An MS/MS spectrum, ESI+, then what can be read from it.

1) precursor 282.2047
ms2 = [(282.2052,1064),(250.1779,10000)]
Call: Best ion formula, uncertain: C14H29NNaO3+. Estimated probability 0.54. tR 13.2 min.
Peaks:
- 250.1779 = C13H25NNaO2+ (loss of CH4O)
- 282.2052 = C14H29NNaO3+ precursor

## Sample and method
Source: Mus musculus
Mass spectrometer: 6545 Q-TOF LC/MS
Preparation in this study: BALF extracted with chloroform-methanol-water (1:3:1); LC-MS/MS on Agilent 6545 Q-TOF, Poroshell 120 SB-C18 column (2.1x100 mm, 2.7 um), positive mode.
Material: bronchoalveolar lavage fluid
Treatment: LPS ARDS plus IL4 engineered EVs
Health: ARDS model
Extract: chloroform-methanol-water (1:3:1)
Latitude and longitude as deposited: 40.00 N, 83.02 W
Title: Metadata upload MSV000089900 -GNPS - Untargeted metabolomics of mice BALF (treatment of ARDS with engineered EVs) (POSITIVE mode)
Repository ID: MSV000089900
